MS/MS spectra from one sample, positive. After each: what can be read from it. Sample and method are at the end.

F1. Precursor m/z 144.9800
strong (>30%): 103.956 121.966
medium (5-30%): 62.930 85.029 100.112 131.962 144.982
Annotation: Likely inorganic or metal-containing ion. Eluted at 14.1 min.

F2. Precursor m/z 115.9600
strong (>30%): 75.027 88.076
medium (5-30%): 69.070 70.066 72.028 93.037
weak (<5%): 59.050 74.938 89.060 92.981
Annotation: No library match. Formula: undetermined. Eluted at 14.1 min.

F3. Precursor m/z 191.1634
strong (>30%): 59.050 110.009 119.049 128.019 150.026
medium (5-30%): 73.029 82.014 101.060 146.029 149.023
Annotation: Ion formula probably C10H23O3+. The call may need more than this one scan. Much of the strong signal is not assigned to this ion. Eluted at 14.1 min.

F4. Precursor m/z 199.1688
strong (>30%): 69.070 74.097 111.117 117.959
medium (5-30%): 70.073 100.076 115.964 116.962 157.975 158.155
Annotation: Ion formula C12H23O2+; adduct and structure open. A better scan would help confirm this. Much of the strong signal is not assigned to this ion. Eluted at 14.1 min.

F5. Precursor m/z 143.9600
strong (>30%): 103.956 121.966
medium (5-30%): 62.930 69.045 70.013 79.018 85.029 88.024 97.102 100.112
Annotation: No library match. Formula: undetermined. Eluted at 14.1 min.

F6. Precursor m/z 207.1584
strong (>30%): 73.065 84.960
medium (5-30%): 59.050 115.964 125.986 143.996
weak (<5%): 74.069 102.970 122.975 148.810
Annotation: Ion formula C10H23O4+; adduct and structure open. A better scan would help confirm this. Much of the strong signal is not assigned to this ion. Eluted at 14.2 min.

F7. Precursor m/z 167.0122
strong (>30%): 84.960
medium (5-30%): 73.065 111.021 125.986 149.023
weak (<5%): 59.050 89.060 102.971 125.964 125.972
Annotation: Likely inorganic or metal-containing ion. Eluted at 14.2 min.

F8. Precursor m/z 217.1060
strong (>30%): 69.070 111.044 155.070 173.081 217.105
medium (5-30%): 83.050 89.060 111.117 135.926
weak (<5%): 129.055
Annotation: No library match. Candidate ion formulas, none certain: C10H17O5+ (75% of fragment height). If right, neutral C10H16O5, [M+H]+. By mass alone: 111.117 C8H15+, 111.044 C6H7O2+, 69.070 C5H9+. Eluted at 14.2 min.

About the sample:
Organisms in the study include: Bacteria, Fungi
MS platform: Q Exactive Plus
Study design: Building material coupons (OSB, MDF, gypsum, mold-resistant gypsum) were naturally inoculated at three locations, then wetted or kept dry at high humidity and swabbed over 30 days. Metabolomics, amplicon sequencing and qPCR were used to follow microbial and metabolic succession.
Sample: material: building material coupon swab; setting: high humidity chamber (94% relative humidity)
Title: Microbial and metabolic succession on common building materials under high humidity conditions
